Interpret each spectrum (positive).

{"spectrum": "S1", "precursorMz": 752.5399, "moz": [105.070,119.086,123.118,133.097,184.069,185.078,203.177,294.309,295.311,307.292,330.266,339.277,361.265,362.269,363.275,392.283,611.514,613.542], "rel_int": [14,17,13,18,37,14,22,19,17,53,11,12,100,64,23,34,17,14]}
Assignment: Small ions: 119.086 C9H11+, 105.070 C8H9+. Formula: undetermined. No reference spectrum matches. Observed at 485 s.

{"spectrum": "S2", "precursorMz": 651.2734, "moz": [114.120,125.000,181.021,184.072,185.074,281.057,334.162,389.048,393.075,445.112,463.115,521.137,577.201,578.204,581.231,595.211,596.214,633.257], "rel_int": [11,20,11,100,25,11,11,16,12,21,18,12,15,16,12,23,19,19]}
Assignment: Neutral losses: H2O to 633.257, C4H8 to 595.211. Formula: undetermined. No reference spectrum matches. Observed at 533 s.

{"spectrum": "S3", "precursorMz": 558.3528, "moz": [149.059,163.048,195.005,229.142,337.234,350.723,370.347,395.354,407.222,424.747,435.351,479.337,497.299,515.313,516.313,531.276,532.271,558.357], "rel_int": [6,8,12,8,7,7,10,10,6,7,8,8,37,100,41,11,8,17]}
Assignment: Likely the lipid LPE 22:1 (C27H54NO7P, [M+Na]+). Observed at 471 s.
Peaks: 149.059 C9H9O2+ | 163.048 C4H13NaO3P+ | 370.347 C26H44N+ | 395.354 C25H47O3+ | 497.299 C25H47NaO6P+ (C2H7NO lost) | 515.313 C25H49NaO7P+ (C2H5N lost) | 558.357 C27H54NNaO7P+ (precursor)

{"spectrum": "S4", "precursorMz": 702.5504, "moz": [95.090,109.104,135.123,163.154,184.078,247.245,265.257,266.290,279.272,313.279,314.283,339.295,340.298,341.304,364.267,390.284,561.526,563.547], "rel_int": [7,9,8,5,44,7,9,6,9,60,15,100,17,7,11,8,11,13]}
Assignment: Best ion formula, uncertain: C39H77NO7P+. A better scan would help confirm this. Observed at 539 s.

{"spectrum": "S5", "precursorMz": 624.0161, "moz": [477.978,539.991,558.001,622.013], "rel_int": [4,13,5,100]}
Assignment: Reads as inorganic or metal-containing ion. Observed at 559 s.

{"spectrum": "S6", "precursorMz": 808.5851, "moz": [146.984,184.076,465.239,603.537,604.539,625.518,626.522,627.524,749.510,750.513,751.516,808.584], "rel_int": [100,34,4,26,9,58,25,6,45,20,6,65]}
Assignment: Ion formula C44H84NNaO8P+; adduct and structure open. Class: Glycerophospholipids. Observed at 545 s.
Peaks: 146.984 C4H4O4P+ | 184.076 C12H10NO+ | 465.239 C23H39NaO6P+ | 603.537 C39H71O4+ | 749.510 C41H75NaO8P+ (C3H9N lost) | 808.584 C44H84NNaO8P+ (precursor)

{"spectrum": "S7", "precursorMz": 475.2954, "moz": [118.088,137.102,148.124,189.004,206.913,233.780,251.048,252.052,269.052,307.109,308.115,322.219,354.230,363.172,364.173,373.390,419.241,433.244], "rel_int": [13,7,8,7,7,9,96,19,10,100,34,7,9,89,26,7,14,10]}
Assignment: C28H44O4P+; most likely C28H43O4P as [M+H]+. No structure assigned. Class: Organic phosphoric acids and derivatives. Observed at 497 s.
Chance of each structure for C28H43O4P [M+H]+: bis(2,4-ditert-butylphenyl) hydrogen phosphate, CC(C)(C)c1ccc(OP(=O)(O)Oc2ccc(C(C)(C)C)cc2C(C)(C)C)c(C(C)(C)C)c1 0.51 | other 0.49
Peaks: 307.109 C16H20O4P+ | 363.172 C20H28O4P+

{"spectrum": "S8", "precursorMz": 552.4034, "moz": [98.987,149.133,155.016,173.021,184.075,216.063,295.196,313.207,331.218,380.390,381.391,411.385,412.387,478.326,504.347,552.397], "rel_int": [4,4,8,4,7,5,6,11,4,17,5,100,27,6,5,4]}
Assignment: Best ion formula, uncertain: C28H59NO7P+. Class: Glycerophospholipids. Observed at 546 s.
Peaks: 149.133 C11H17+ | 173.021 C3H10O6P+ | 184.075 C12H10NO+ | 380.390 C25H50NO+ | 411.385 C26H51O3+ | 478.326 C24H49NO6P+ (C4H10O lost) | 504.347 C26H51NO6P+ (C2H8O lost) | 552.397 C28H59NO7P+ (precursor)

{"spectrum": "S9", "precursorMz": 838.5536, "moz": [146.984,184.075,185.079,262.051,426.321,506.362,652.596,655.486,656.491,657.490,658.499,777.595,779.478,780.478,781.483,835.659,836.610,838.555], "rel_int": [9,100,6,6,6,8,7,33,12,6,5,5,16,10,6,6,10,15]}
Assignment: Tentatively the lipid PC 38:6;O2 (C46H80NO10P, [M+H]+). A better scan would help confirm this. Observed at 566 s.
Peaks: 146.984 C4H4O4P+ | 184.075 C12H10NO+ | 426.321 C24H44NO5+ | 506.362 C26H53NO6P+ | 779.478 C43H72O10P+ (C3H9N lost) | 780.478 C42H71NO10P+ (C4H10 lost) | 838.555 C46H81NO10P+ (precursor)

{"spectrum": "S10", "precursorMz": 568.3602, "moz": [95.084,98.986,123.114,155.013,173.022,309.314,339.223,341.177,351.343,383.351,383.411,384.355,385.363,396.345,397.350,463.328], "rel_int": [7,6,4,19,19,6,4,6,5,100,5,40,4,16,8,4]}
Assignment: Tentatively the lipid LPS 21:0 (C27H54NO9P, [M+H]+). Observed at 482 s.
Peaks: 95.084 C7H11+ | 309.314 C21H41O+ | 383.351 C24H47O3+ | 396.345 C24H46NO3+

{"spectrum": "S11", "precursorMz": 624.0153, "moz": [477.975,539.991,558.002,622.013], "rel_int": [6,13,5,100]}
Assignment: Reads as inorganic or metal-containing ion. Observed at 530 s.

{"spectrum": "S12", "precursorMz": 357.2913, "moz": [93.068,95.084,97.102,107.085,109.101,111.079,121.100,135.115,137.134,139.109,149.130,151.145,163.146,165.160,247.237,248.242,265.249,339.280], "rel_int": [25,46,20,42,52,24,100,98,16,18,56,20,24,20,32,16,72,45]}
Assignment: Neutral losses: H2O to 339.280. Small ions: 97.102 C7H13+. Formula: undetermined. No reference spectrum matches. Observed at 501 s.

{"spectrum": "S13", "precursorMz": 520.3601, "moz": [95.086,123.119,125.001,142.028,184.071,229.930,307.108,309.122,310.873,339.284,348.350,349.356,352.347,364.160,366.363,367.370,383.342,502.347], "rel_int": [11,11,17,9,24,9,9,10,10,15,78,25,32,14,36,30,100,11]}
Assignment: Neutral losses: H2O to 502.347. Small ions: 95.086 C7H11+. Formula: undetermined. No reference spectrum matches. Observed at 490 s.

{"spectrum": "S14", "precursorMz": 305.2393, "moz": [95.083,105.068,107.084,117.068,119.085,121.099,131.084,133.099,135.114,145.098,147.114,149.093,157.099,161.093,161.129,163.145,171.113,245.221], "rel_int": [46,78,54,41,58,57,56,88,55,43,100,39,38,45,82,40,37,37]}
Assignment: Formula: undetermined. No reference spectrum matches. Observed at 515 s.

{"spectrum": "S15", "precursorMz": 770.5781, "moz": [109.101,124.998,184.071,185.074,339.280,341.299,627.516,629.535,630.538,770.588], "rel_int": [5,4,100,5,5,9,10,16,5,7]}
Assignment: Tentatively the lipid SM 37:5;O3 (C42H77N2O7P, [M+NH4]+). Observed at 528 s.
Peaks: 109.101 C8H13+ | 124.998 C4HN2O3+ | 184.071 C7H10N3O3+

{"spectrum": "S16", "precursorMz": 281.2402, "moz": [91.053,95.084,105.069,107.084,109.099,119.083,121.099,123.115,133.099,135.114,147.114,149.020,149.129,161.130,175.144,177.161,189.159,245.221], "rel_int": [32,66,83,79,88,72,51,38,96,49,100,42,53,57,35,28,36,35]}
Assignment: Formula: undetermined. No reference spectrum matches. Observed at 520 s.

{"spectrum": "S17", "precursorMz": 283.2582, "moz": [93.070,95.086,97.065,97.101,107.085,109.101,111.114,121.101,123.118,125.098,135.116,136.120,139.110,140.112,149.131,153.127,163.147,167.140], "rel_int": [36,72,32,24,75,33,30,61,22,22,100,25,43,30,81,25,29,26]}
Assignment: Formula: undetermined. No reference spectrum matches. Observed at 563 s.

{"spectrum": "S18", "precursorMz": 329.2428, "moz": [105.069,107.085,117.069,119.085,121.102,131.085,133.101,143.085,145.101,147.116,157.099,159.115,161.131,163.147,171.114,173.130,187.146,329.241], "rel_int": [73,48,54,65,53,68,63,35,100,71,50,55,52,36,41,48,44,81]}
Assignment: Best ion formula, uncertain: C20H34NaO2+. A better scan would help confirm this. Observed at 513 s.
Peaks: 105.069 C8H9+ | 107.085 C8H11+ | 117.069 C9H9+ | 119.085 C9H11+ | 121.102 C9H13+ | 131.085 C10H11+ | 133.101 C10H13+ | 143.085 C11H11+ | 145.101 C11H13+ | 147.116 C11H15+ | 163.147 C12H19+ | 329.241 C20H34NaO2+ (precursor)

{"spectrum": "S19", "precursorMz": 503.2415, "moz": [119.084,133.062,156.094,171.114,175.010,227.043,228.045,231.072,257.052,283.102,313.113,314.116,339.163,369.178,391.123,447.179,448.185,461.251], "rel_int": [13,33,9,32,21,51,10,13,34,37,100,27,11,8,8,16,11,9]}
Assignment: Best ion formula, uncertain: C22H41NaO9P+. Another ion of the same compound would help confirm this. Observed at 523 s.

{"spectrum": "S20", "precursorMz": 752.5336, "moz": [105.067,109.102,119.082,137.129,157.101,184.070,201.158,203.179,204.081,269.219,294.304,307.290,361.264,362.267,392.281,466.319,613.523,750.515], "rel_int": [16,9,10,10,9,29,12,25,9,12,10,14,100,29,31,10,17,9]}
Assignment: Small ions: 157.101 C12H13+, 109.102 C8H13+. Formula: undetermined. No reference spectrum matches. Observed at 516 s.

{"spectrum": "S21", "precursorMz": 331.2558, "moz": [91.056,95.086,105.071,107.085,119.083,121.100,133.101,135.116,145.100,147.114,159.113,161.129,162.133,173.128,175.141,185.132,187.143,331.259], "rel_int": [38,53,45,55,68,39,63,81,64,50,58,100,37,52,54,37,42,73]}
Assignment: Small ions: 107.085 C8H11+, 105.071 C8H9+, 95.086 C7H11+. Formula: undetermined. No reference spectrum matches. Observed at 531 s.

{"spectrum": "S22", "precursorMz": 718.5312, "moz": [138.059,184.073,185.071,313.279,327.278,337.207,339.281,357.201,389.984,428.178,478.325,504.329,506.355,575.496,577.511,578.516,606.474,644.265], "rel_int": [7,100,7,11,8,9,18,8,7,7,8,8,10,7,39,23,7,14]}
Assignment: Neutral losses: C2H8NO4P to 577.511. Formula: undetermined. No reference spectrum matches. Observed at 554 s.

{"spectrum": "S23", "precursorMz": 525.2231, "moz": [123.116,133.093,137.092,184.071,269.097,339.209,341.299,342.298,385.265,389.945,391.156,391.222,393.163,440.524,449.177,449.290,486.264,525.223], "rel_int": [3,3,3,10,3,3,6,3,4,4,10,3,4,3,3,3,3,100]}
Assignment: Small ions: 123.116 C9H15+. Formula: undetermined. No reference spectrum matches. Observed at 523 s.

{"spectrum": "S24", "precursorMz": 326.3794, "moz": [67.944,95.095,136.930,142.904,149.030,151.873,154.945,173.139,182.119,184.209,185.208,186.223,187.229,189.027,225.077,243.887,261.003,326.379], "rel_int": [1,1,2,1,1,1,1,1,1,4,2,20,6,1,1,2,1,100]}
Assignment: Best ion formula, uncertain: C22H48N+. Observed at 470 s.

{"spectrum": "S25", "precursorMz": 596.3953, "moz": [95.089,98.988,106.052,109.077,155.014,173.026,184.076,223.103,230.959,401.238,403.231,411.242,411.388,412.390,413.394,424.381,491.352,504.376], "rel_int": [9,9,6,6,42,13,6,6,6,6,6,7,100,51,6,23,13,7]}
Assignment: Best ion formula, uncertain: C29H59NO9P+. Class: Glycerophospholipids. Observed at 537 s.
Peaks: 184.076 C12H10NO+ | 504.376 C27H55NO5P+ (C2H4O4 lost)

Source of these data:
Organism: Homo sapiens
MS platform: maXis
Preparation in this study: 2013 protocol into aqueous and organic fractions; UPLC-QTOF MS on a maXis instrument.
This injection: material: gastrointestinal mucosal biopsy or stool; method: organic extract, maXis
Title: Human dataset
Keywords: Human, Gastrointestinal tract
